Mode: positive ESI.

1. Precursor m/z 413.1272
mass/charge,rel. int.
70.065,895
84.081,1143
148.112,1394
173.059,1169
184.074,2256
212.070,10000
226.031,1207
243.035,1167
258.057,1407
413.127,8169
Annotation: Ranked ion formulas (unconfirmed): C20H21N4O4S+ (93% of fragment height). Top candidate: [M+H]+ of C20H20N4O4S. Under C20H21N4O4S+: main product ions: 258.057 C14H12NO2S+, 226.031 C13H8NOS+, 173.059 C11H9O2+, 148.112 C10H14N+, 84.081 C5H10N+, 70.065 C4H8N+. Retention time: 4.0 min.

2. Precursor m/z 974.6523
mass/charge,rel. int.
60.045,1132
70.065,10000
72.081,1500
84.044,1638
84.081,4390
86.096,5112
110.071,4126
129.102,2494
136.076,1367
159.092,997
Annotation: Small ions: 159.092 C10H11N2+, 136.076 C8H10NO+, 129.102 C6H13N2O+, 110.071 C5H8N3+, 86.096 C5H12N+, 84.081 C5H10N+, 84.044 C4H6NO+, 72.081 C4H10N+, 70.065 C4H8N+, 60.045 C2H6NO+. Possible markers: 110.071 (histidine immonium), 86.096 (leucine or isoleucine immonium), 84.081 (lysine or pipecolate immonium). Retention time: 4.8 min.

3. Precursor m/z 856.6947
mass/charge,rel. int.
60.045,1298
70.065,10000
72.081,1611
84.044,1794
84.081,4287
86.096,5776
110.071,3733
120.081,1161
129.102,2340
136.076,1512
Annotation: Small ions: 136.076 C8H10NO+, 129.102 C6H13N2O+, 120.081 C8H10N+, 110.071 C5H8N3+, 86.096 C5H12N+, 84.081 C5H10N+, 84.044 C4H6NO+, 72.081 C4H10N+, 70.065 C4H8N+, 60.045 C2H6NO+. Possible markers: 136.076 (tyrosine immonium), 110.071 (histidine immonium), 86.096 (leucine or isoleucine immonium). Retention time: 4.8 min.

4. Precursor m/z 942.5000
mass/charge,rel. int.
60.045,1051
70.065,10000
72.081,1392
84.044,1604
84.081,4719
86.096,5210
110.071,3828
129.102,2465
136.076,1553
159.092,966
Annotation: Small ions: 159.092 C10H11N2+, 136.076 C8H10NO+, 129.102 C6H13N2O+, 110.071 C5H8N3+, 86.096 C5H12N+, 84.081 C5H10N+, 84.044 C4H6NO+, 72.081 C4H10N+, 70.065 C4H8N+, 60.045 C2H6NO+. Possible markers: 136.076 (tyrosine immonium), 110.071 (histidine immonium), 86.096 (leucine or isoleucine immonium). Retention time: 4.9 min.

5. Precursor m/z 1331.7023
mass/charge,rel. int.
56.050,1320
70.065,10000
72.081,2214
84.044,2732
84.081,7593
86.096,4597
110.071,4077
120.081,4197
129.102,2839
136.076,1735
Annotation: Small ions: 136.076 C8H10NO+, 129.102 C6H13N2O+, 120.081 C8H10N+, 110.071 C5H8N3+, 86.096 C5H12N+, 84.081 C5H10N+, 84.044 C4H6NO+, 72.081 C4H10N+, 70.065 C4H8N+, 56.050 C3H6N+. Possible markers: 136.076 (tyrosine immonium), 120.081 (phenylalanine immonium), 110.071 (histidine immonium). Retention time: 4.9 min.

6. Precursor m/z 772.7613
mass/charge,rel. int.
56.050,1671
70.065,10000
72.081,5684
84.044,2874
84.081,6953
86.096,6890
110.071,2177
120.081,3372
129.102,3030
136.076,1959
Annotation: Small ions: 136.076 C8H10NO+, 129.102 C6H13N2O+, 120.081 C8H10N+, 110.071 C5H8N3+, 86.096 C5H12N+, 84.081 C5H10N+, 84.044 C4H6NO+, 72.081 C4H10N+, 70.065 C4H8N+, 56.050 C3H6N+. Possible markers: 136.076 (tyrosine immonium), 120.081 (phenylalanine immonium), 110.071 (histidine immonium). Retention time: 4.9 min.

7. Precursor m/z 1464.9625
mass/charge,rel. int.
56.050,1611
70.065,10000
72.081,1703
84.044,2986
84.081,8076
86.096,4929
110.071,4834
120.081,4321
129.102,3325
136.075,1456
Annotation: Small ions: 136.075 C8H10NO+, 129.102 C6H13N2O+, 120.081 C8H10N+, 110.071 C5H8N3+, 86.096 C5H12N+, 84.081 C5H10N+, 84.044 C4H6NO+, 72.081 C4H10N+, 70.065 C4H8N+, 56.050 C3H6N+. Possible markers: 120.081 (phenylalanine immonium), 110.071 (histidine immonium), 86.096 (leucine or isoleucine immonium). Retention time: 5.0 min.

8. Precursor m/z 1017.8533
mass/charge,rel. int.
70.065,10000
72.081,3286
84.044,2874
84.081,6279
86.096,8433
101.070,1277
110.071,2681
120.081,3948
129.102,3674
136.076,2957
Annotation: Small ions: 136.076 C8H10NO+, 129.102 C6H13N2O+, 120.081 C8H10N+, 110.071 C5H8N3+, 101.070 C4H9N2O+, 86.096 C5H12N+, 84.081 C5H10N+, 84.044 C4H6NO+, 72.081 C4H10N+, 70.065 C4H8N+. Possible markers: 136.076 (tyrosine immonium), 120.081 (phenylalanine immonium), 110.071 (histidine immonium). Retention time: 5.0 min.

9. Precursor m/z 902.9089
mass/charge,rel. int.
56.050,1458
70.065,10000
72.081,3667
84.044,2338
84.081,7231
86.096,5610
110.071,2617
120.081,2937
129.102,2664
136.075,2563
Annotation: Small ions: 136.075 C8H10NO+, 129.102 C6H13N2O+, 120.081 C8H10N+, 110.071 C5H8N3+, 86.096 C5H12N+, 84.081 C5H10N+, 84.044 C4H6NO+, 72.081 C4H10N+, 70.065 C4H8N+, 56.050 C3H6N+. Possible markers: 136.075 (tyrosine immonium), 120.081 (phenylalanine immonium), 110.071 (histidine immonium). Retention time: 5.1 min.

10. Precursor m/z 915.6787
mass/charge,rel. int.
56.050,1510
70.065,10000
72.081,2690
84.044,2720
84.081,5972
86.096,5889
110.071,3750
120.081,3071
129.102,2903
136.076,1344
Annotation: Small ions: 136.076 C8H10NO+, 129.102 C6H13N2O+, 120.081 C8H10N+, 110.071 C5H8N3+, 86.096 C5H12N+, 84.081 C5H10N+, 84.044 C4H6NO+, 72.081 C4H10N+, 70.065 C4H8N+, 56.050 C3H6N+. Possible markers: 120.081 (phenylalanine immonium), 110.071 (histidine immonium), 86.096 (leucine or isoleucine immonium). Retention time: 5.2 min.

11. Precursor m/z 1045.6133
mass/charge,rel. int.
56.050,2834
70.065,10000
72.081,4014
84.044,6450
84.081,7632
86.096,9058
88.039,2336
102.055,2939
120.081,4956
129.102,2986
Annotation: Small ions: 129.102 C6H13N2O+, 120.081 C8H10N+, 102.055 C4H8NO2+, 88.039 C3H6NO2+, 86.096 C5H12N+, 84.081 C5H10N+, 84.044 C4H6NO+, 72.081 C4H10N+, 70.065 C4H8N+, 56.050 C3H6N+. Possible markers: 120.081 (phenylalanine immonium), 86.096 (leucine or isoleucine immonium), 84.081 (lysine or pipecolate immonium). Retention time: 5.2 min.

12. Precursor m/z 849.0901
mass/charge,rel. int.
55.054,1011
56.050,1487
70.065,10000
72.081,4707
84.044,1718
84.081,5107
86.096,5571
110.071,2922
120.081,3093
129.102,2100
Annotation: Small ions: 129.102 C6H13N2O+, 120.081 C8H10N+, 110.071 C5H8N3+, 86.096 C5H12N+, 84.081 C5H10N+, 84.044 C4H6NO+, 72.081 C4H10N+, 70.065 C4H8N+, 56.050 C3H6N+, 55.054 C4H7+. Possible markers: 120.081 (phenylalanine immonium), 110.071 (histidine immonium), 86.096 (leucine or isoleucine immonium). Retention time: 5.3 min.

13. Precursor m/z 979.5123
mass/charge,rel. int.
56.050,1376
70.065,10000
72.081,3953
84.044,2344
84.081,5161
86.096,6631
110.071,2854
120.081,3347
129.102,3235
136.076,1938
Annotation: Small ions: 136.076 C8H10NO+, 129.102 C6H13N2O+, 120.081 C8H10N+, 110.071 C5H8N3+, 86.096 C5H12N+, 84.081 C5H10N+, 84.044 C4H6NO+, 72.081 C4H10N+, 70.065 C4H8N+, 56.050 C3H6N+. Possible markers: 136.076 (tyrosine immonium), 120.081 (phenylalanine immonium), 110.071 (histidine immonium). Retention time: 5.3 min.

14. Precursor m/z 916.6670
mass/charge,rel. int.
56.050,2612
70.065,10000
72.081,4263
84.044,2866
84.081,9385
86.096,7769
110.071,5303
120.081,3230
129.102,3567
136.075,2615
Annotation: Small ions: 136.075 C8H10NO+, 129.102 C6H13N2O+, 120.081 C8H10N+, 110.071 C5H8N3+, 86.096 C5H12N+, 84.081 C5H10N+, 84.044 C4H6NO+, 72.081 C4H10N+, 70.065 C4H8N+, 56.050 C3H6N+. Possible markers: 136.075 (tyrosine immonium), 120.081 (phenylalanine immonium), 110.071 (histidine immonium). Retention time: 5.3 min.

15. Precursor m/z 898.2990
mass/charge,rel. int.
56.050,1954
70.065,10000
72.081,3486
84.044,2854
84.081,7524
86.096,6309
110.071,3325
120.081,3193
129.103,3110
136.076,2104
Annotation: Small ions: 136.076 C8H10NO+, 129.103 C6H13N2O+, 120.081 C8H10N+, 110.071 C5H8N3+, 86.096 C5H12N+, 84.081 C5H10N+, 84.044 C4H6NO+, 72.081 C4H10N+, 70.065 C4H8N+, 56.050 C3H6N+. Possible markers: 136.076 (tyrosine immonium), 120.081 (phenylalanine immonium), 110.071 (histidine immonium). Retention time: 5.3 min.

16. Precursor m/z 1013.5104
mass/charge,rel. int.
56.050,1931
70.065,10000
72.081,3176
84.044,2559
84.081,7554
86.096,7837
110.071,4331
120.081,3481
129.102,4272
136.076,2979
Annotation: Small ions: 136.076 C8H10NO+, 129.102 C6H13N2O+, 120.081 C8H10N+, 110.071 C5H8N3+, 86.096 C5H12N+, 84.081 C5H10N+, 84.044 C4H6NO+, 72.081 C4H10N+, 70.065 C4H8N+, 56.050 C3H6N+. Possible markers: 136.076 (tyrosine immonium), 120.081 (phenylalanine immonium), 110.071 (histidine immonium). Retention time: 5.3 min.

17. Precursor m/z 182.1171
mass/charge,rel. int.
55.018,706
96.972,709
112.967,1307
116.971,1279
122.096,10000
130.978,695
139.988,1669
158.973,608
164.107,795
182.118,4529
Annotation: Ion C10H16NO2+, likely [M+H]+ of C10H15NO2; structure open. Retention time: 5.3 min.
Peak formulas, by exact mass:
  55.018 C3H3O+
  122.096 C8H12N+ (loss of C2H4O2)
  164.107 C10H14NO+ (loss of H2O)
  182.118 precursor

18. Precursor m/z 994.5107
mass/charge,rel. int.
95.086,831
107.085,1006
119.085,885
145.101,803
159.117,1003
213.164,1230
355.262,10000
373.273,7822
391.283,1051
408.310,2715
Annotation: Small ions: 159.117 C12H15+, 145.101 C11H13+, 119.085 C9H11+, 107.085 C8H11+, 95.086 C7H11+. Retention time: 5.9 min.

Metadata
Sample origin: Mus musculus
Acquired on: Q Exactive
Run details: material: cecum; extract: 70% methanol
Project: BAAT knockout mouse metabolome
Repository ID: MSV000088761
